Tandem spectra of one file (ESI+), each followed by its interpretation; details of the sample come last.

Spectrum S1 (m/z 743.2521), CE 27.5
strong (>30%): 107.050 [C7H7O+] 475.158 [C22H28NaO10+] 743.252 [precursor]
weak (<5%): 497.143 [C24H26NaO10+] 637.213
Annotation: Tentative composition C35H44NaO16+.

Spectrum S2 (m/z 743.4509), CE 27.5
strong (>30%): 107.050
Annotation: Low-mass fragments fit 107.050 C7H7O+. Formula candidates: C39H68O11P+ 0.09. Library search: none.

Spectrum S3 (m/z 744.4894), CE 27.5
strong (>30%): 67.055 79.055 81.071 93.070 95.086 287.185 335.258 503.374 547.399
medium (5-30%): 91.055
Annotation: Low-mass fragments fit 95.086 C7H11+, 93.070 C7H9+, 91.055 C7H7+, 81.071 C6H9+, 79.055 C6H7+. Possible markers: 91.055 (benzyl or tropylium). Formula: undetermined. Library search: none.

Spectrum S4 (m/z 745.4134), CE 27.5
strong (>30%): 745.413 [precursor]
medium (5-30%): 67.055 [C5H7+] 79.055 [C6H7+] 81.071 [C6H9+] 85.029 [C4H5O2+] 93.071 [C7H9+] 95.086 [C7H11+] 107.086 [C8H11+] 249.110 [C12H18NaO4+] 519.293 [C27H44NaO8+]
Annotation: Ion C39H62NaO12+, likely [M+Na]+ of C39H62O12; structure open.

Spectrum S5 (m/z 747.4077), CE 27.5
strong (>30%): 747.409 [precursor]
weak (<5%): 69.071 [C5H9+] 81.071 [C6H9+] 89.060 93.071 [C7H9+] 145.101 [C11H13+] 232.181 291.850 555.920 676.741
Annotation: Tentative composition C42H60NaO10+.

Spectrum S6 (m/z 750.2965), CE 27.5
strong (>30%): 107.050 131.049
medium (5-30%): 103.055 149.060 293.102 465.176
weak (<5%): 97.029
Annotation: Low-mass fragments fit 107.050 C7H7O+, 103.055 C8H7+. Formula: undetermined. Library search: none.

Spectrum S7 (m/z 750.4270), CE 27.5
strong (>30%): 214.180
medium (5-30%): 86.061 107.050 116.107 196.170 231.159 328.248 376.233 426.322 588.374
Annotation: Formula candidates: C36H64NO15+ 0.67. Assuming C36H64NO15+: assigned ions: 588.374 C30H54NO10+, 426.322 C24H44NO5+, 376.233 C18H34NO7+, 328.248 C18H34NO4+, 231.159 C12H23O4+, 214.180 C12H24NO2+, 196.170 C12H22NO+, 107.050 C7H7O+. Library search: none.

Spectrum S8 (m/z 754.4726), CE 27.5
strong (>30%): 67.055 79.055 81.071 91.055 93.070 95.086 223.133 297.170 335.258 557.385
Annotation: Low-mass fragments fit 95.086 C7H11+, 93.070 C7H9+, 91.055 C7H7+, 81.071 C6H9+, 79.055 C6H7+. Possible markers: 91.055 (benzyl or tropylium). Formula: undetermined. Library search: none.

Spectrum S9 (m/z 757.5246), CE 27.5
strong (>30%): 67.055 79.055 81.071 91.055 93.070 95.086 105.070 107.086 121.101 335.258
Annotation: Low-mass fragments fit 121.101 C9H13+, 107.086 C8H11+, 105.070 C8H9+, 95.086 C7H11+, 93.070 C7H9+, 91.055 C7H7+, 81.071 C6H9+, 79.055 C6H7+. Possible markers: 91.055 (benzyl or tropylium). Formula: undetermined. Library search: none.

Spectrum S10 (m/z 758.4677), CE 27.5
strong (>30%): 67.055 [C5H7+] 69.071 [C5H9+] 79.055 [C6H7+] 81.071 [C6H9+] 91.055 [C7H7+] 93.070 [C7H9+] 107.086 [C8H11+] 269.175 [C15H25O4+] 463.305 543.368
Annotation: Tentative composition C39H68NO13+.

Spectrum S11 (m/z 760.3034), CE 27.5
strong (>30%): 107.050 [C7H7O+]
medium (5-30%): 123.044 [C7H7O2+]
Annotation: [M+NH4]+ of C34H46O18; a weak lead is Loroglossin, CC(C)CC(O)(C(=O)OCc1ccc(OC2OC(CO)C(O)C(O)C2O)cc1)C(O)C(=O)OCc1ccc(OC2OC(CO)C(O)C(O)C2O)cc1 or something close to it.
Ranked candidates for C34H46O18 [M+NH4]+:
  Loroglossin, CC(C)CC(O)(C(=O)OCc1ccc(OC2OC(CO)C(O)C(O)C2O)cc1)C(O)C(=O)OCc1ccc(OC2OC(CO)C(O)C(O)C2O)cc1, p=65%
  something else, p=35%

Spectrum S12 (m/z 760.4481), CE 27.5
strong (>30%): 119.086 [C9H11+] 175.148 [C13H19+]
medium (5-30%): 69.071 [C5H9+] 81.071 [C6H9+] 91.055 [C7H7+] 95.086 [C7H11+] 105.070 [C8H9+] 107.086 [C8H11+] 133.101 [C10H13+] 209.154 [C13H21O2+]
Annotation: Tentative composition C38H66NO14+.

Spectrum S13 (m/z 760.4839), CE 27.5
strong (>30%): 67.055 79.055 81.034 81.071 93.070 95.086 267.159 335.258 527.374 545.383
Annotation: Low-mass fragments fit 95.086 C7H11+, 93.070 C7H9+, 81.071 C6H9+, 81.034 C5H5O+, 79.055 C6H7+. Formula: undetermined. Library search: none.

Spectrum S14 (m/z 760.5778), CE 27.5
strong (>30%): 57.071 [C4H9+] 89.060 [C4H9O2+] 133.086 [C6H13O3+]
medium (5-30%): 71.086 [C5H11+] 73.066 [C4H9O+] 83.086 [C6H11+] 85.102 [C6H13+] 87.045 [C4H7O2+] 117.091 [C6H13O2+] 177.112 [C8H17O4+]
Annotation: [M+NH4]+ of C38H78O13; a weak lead is CCCCCCCCCCCCCCOCCOCCOCCOCCOCCOCCOCCOCCOCCOCCOCCOCCO or something close to it.
Ranked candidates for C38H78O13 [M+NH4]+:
  CCCCCCCCCCCCCCOCCOCCOCCOCCOCCOCCOCCOCCOCCOCCOCCOCCO, p=52%
  something else, p=48%

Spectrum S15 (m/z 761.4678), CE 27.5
strong (>30%): 69.071 [C5H9+] 81.071 [C6H9+] 93.071 [C7H9+] 95.086 [C7H11+] 107.086 [C8H11+] 109.102 [C8H13+] 123.081 [C8H11O+] 383.331 401.341 419.352 [C27H47O3+]
Annotation: Tentative composition C39H69O14+.

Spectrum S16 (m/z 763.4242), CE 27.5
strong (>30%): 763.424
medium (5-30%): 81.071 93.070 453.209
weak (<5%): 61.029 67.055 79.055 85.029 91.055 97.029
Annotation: Low-mass fragments fit 97.029 C5H5O2+, 93.070 C7H9+, 91.055 C7H7+, 85.029 C4H5O2+, 81.071 C6H9+, 79.055 C6H7+. Possible markers: 91.055 (benzyl or tropylium). Formula: undetermined. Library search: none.

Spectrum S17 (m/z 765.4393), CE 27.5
strong (>30%): 765.440 [precursor]
medium (5-30%): 61.029 [C2H5O2+] 67.055 [C5H7+] 81.071 [C6H9+] 93.070 [C7H9+] 97.029 [C5H5O2+] 519.293
weak (<5%): 73.029 [C3H5O2+] 79.055 [C6H7+] 95.086 [C7H11+]
Annotation: Ion C39H66NaO13+, likely [M+Na]+ of C39H66O13; structure open.

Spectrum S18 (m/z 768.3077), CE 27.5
strong (>30%): 107.050 [C7H7O+]
medium (5-30%): 103.055 [C8H7+] 131.049 [C9H7O+]
Annotation: [M+NH4]+ of C36H46O17; a weak lead is CC(C)CC(CC(=O)O)(OC1OC(CO)C(OC(=O)C=Cc2ccccc2)C(O)C1O)C(=O)OCc1ccc(OC2OC(CO)C(O)C(O)C2O)cc1 or something close to it.
Ranked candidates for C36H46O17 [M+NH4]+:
  CC(C)CC(CC(=O)O)(OC1OC(CO)C(OC(=O)C=Cc2ccccc2)C(O)C1O)C(=O)OCc1ccc(OC2OC(CO)C(O)C(O)C2O)cc1, p=41%
  something else, p=59%

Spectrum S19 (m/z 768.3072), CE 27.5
strong (>30%): 107.050 [C7H7O+] 131.049 [C9H7O+]
medium (5-30%): 103.055 [C8H7+] 149.060 [C9H9O2+] 293.102 [C15H17O6+]
Annotation: [M+NH4]+ of C36H46O17; a weak lead is CC(C)CC(CC(=O)O)(OC1OC(CO)C(OC(=O)C=Cc2ccccc2)C(O)C1O)C(=O)OCc1ccc(OC2OC(CO)C(O)C(O)C2O)cc1 or something close to it.
Ranked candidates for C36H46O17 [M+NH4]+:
  CC(C)CC(CC(=O)O)(OC1OC(CO)C(OC(=O)C=Cc2ccccc2)C(O)C1O)C(=O)OCc1ccc(OC2OC(CO)C(O)C(O)C2O)cc1, p=41%
  something else, p=59%

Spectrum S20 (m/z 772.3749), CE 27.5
strong (>30%): 107.050 [C7H7O+] 214.180 [C12H24NO2+] 244.155 [C12H22NO4+]
medium (5-30%): 86.061 [C4H8NO+] 116.107 [C6H14NO+] 226.144 [C12H20NO3+] 342.228 [C18H32NO5+] 376.233 [C18H34NO7+] 504.281 [C24H42NO10+]
weak (<5%): 406.207
Annotation: Tentative composition C37H58NO16+.

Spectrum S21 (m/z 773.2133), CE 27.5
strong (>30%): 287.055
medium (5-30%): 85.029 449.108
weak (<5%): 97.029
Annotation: Ion formula C33H41O21+; adduct and structure open.

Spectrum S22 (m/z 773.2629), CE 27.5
strong (>30%): 107.050 [C7H7O+] 481.168 [C21H30NaO11+] 505.168 [C23H30NaO11+]
medium (5-30%): 185.042 [C6H10NaO5+] 195.063 [C8H12NaO4+] 213.074 [C8H14NaO5+] 333.095 [C15H18NaO7+] 419.168 [C20H28NaO8+] 463.159 [C21H28NaO10+] 773.264 [precursor]
Annotation: [M+Na]+ of C36H46O17; a weak lead is CC(C)CC(CC(=O)O)(OC1OC(CO)C(OC(=O)C=Cc2ccccc2)C(O)C1O)C(=O)OCc1ccc(OC2OC(CO)C(O)C(O)C2O)cc1 or something close to it.

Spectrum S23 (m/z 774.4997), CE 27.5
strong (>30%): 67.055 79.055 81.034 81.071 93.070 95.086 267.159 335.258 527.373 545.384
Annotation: Low-mass fragments fit 95.086 C7H11+, 93.070 C7H9+, 81.071 C6H9+, 81.034 C5H5O+, 79.055 C6H7+. Formula: undetermined. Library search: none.

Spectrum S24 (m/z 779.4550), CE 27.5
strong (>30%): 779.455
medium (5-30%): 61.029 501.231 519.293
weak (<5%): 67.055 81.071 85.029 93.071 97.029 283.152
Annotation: Low-mass fragments fit 97.029 C5H5O2+, 93.071 C7H9+, 85.029 C4H5O2+, 81.071 C6H9+. Formula: undetermined. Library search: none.

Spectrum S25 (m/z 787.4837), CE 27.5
strong (>30%): 139.075 [C8H11O2+] 463.378 [C29H51O4+]
medium (5-30%): 55.055 [C4H7+] 69.071 [C5H9+] 83.050 [C5H7O+] 121.065 [C8H9O+] 127.076 [C7H11O2+] 163.075 [C10H11O2+] 181.086 [C10H13O3+] 445.368
Annotation: Tentative composition C41H71O14+.

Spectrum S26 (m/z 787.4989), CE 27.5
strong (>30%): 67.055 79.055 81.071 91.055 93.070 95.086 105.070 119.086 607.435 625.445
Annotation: Low-mass fragments fit 119.086 C9H11+, 105.070 C8H9+, 95.086 C7H11+, 93.070 C7H9+, 91.055 C7H7+, 81.071 C6H9+, 79.055 C6H7+. Possible markers: 91.055 (benzyl or tropylium). Formula: undetermined. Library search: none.

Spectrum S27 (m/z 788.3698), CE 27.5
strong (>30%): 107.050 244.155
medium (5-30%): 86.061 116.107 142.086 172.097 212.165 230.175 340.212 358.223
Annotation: Low-mass fragments fit 172.097 C8H14NO3+, 142.086 C7H12NO2+, 116.107 C6H14NO+, 107.050 C7H7O+, 86.061 C4H8NO+. Formula: undetermined. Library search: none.

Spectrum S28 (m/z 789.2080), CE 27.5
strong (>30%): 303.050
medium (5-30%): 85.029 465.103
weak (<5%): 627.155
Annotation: Ion formula C33H41O22+; adduct and structure open.

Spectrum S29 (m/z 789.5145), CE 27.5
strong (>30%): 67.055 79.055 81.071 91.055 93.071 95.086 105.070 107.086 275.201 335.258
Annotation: Low-mass fragments fit 107.086 C8H11+, 105.070 C8H9+, 95.086 C7H11+, 93.071 C7H9+, 91.055 C7H7+, 81.071 C6H9+, 79.055 C6H7+. Possible markers: 91.055 (benzyl or tropylium). Formula: undetermined. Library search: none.

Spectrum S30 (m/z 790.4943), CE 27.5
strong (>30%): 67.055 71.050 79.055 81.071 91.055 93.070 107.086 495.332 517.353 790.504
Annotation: Low-mass fragments fit 107.086 C8H11+, 93.070 C7H9+, 91.055 C7H7+, 81.071 C6H9+, 79.055 C6H7+. Possible markers: 91.055 (benzyl or tropylium). Formula: undetermined. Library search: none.

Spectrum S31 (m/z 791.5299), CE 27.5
strong (>30%): 67.055 [C5H7+] 79.055 [C6H7+] 81.071 [C6H9+] 91.055 [C7H7+] 93.070 [C7H9+] 95.086 [C7H11+] 105.070 [C8H9+] 107.086 [C8H11+] 119.086 [C9H11+] 335.258
Annotation: Tentative composition C45H75O11+.

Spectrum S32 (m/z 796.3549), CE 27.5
strong (>30%): 84.045 [C4H6NO+] 102.055 [C4H8NO2+] 104.053 [C4H10NS+] 120.081 [C8H10N+] 146.063 [C6H12NOS+] 174.058 [C7H12NO2S+] 195.076 [C9H11N2O3+] 386.138 404.148 499.222
Annotation: Tentative composition C35H54N7O12S+.
Ranked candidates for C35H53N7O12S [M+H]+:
  CC=C(NC(=O)C(CCSC)NC(=O)C(NC(=O)C(CCC(=O)O)NC(=O)C(Cc1ccccc1)NC(=O)C(N)CO)C(C)CC)C(=O)NC(CO)C(=O)O (in silico), p=4%
  CSCCC(NC(=O)C(CCC(=O)O)NC(=O)C(CC(C)C)NC(=O)C(N)CCC(N)=O)C(=O)NC(Cc1ccccc1)C(=O)NC(CCC(=O)O)C(=O)O (in silico), p=3%
  CCC(C)C(NC(=O)C(Cc1ccccc1)NC(=O)C(CCC(=O)O)NC(=O)C(CCC(=O)O)NC(=O)C(N)CCC(N)=O)C(=O)NC(CCSC)C(=O)O (in silico), p=3%
  something else, p=90%

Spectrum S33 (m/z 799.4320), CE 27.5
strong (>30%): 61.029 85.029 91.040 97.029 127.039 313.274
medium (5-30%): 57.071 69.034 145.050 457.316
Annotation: Low-mass fragments fit 127.039 C6H7O3+, 97.029 C5H5O2+, 91.040 C3H7O3+, 85.029 C4H5O2+. Formula: undetermined. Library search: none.

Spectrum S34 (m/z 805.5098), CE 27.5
strong (>30%): 67.055 [C5H7+] 79.055 [C6H7+] 81.071 [C6H9+] 93.071 [C7H9+] 95.050 [C6H7O+] 109.065 [C7H9O+] 135.081 [C9H11O+] 291.196 [C18H27O3+] 335.258 [C21H35O3+] 625.447 [C39H61O6+ (C6H12O6 lost)]
Annotation: Tentative composition C45H73O12+.

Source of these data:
Source given for the study: Bletilla striata
Acquired on: Q Exactive
Title: Reference metabolome of Bletilla striata, several tissues, redundant spectra removed
